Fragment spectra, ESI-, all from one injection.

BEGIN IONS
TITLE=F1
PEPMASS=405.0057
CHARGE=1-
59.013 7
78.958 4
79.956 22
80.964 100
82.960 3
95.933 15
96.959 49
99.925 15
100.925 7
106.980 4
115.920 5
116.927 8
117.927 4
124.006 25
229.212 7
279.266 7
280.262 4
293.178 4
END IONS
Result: Candidate ion formulas, none certain: C13H13N2O9S2- 0.24. By mass alone: 59.013 C2H3O2-.

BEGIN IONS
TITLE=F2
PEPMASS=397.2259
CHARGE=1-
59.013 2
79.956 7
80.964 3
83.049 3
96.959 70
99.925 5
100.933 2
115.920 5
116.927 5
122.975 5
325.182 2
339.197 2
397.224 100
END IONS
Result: Main product ions: 122.975 C2H3O4S-, 96.959 HO4S-. [M-H]- of C18H38O7S; a weak lead is 2-[2-(2-dodecoxyethoxy)ethoxy]ethyl hydrogen sulfate, CCCCCCCCCCCCOCCOCCOCCOS(=O)(=O)O or something close to it. Confidence 0.56.
Possible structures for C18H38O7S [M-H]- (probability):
- 2-[2-(2-dodecoxyethoxy)ethoxy]ethyl hydrogen sulfate, CCCCCCCCCCCCOCCOCCOCCOS(=O)(=O)O: 0.56
- none of these: 0.44

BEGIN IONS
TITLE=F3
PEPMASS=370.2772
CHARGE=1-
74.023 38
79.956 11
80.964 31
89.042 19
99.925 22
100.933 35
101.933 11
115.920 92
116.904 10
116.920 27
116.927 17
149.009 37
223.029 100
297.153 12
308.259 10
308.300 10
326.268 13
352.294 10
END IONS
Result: By mass alone: 74.023 C2H4NO2-.

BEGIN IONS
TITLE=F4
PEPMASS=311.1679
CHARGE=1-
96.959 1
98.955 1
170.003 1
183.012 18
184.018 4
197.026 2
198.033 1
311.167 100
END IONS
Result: Ion formula probably C17H27O3S-. The call may need more than this one scan.

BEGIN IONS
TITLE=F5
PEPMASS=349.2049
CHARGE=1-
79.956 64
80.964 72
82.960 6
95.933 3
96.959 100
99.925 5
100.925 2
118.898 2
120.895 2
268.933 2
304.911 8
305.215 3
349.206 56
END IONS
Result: Candidate ion formulas, none certain: C17H33O5S- 0.18.

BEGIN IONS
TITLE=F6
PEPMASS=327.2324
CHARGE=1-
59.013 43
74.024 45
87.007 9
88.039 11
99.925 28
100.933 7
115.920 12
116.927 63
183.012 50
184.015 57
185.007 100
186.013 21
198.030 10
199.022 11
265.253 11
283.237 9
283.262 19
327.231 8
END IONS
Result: By mass alone: 88.039 C3H6NO2-, 87.007 C3H3O3-, 74.024 C2H4NO2-, 59.013 C2H3O2-.

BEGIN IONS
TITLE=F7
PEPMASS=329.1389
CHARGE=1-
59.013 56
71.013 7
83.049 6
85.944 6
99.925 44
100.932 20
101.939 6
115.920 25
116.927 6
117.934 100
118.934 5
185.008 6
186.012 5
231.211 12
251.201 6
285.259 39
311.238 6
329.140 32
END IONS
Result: Fragments: 83.049 C5H7O-, 71.013 C3H3O2-, 59.013 C2H3O2-. Ion formula probably C19H21O5-.

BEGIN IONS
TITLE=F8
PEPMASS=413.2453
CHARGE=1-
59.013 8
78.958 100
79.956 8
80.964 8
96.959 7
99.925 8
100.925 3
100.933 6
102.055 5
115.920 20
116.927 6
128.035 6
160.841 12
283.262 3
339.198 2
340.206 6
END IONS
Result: Candidate ion formulas, none certain: C22H38O5P- 0.11. By mass alone: 128.035 C5H6NO3-, 59.013 C2H3O2-.

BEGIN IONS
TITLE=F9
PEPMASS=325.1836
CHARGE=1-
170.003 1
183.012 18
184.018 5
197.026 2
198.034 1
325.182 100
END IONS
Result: Ion formula C18H29O3S-; adduct and structure open.

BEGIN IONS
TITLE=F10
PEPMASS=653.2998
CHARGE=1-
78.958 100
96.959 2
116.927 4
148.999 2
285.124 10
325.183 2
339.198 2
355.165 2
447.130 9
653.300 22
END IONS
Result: Peaks explained: 447.130 C19H29O8P2-, 285.124 C14H22O4P-, 78.958 O3P-. Ion formula probably C33H51O9P2-. Confidence 0.64.

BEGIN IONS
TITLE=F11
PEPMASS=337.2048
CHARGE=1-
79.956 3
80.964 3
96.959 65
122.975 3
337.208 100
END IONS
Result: Candidate ion formulas, none certain: C16H33O5S- 0.18.

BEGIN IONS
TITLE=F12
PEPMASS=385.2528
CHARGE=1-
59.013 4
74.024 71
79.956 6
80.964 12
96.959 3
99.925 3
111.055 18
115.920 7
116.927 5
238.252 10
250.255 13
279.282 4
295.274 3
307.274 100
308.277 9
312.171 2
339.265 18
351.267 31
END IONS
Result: By mass alone: 111.055 C5H7N2O-, 74.024 C2H4NO2-.

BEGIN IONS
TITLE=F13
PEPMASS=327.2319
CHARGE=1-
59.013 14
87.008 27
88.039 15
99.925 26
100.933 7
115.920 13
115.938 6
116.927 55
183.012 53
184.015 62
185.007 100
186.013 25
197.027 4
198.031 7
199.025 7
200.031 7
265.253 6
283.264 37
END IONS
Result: By mass alone: 88.039 C3H6NO2-, 87.008 C3H3O3-, 59.013 C2H3O2-.

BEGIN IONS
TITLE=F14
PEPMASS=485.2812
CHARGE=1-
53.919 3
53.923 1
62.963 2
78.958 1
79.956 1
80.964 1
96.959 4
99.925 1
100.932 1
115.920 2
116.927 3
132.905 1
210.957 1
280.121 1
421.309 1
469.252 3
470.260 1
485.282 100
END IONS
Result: Ion formula probably C29H42O4P-.

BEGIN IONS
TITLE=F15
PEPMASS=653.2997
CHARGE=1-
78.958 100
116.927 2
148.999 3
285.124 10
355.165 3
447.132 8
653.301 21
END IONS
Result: Fragments: 285.124 C14H22O4P-, 78.958 O3P-. Ion formula probably C33H51O9P2-. Confidence 0.64.

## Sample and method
Source given for the study: Rattus norvegicus
Acquired on: Thermo Q Exactive HF-X Orbitrap
Run details: method: negative ion mode, reversed phase HSS T3; material: Rat H9C2 cell line; chromatography: Reversed phase; ACQUITY UPLC HSS T3 (100 x 2.1mm,1.8um)
Data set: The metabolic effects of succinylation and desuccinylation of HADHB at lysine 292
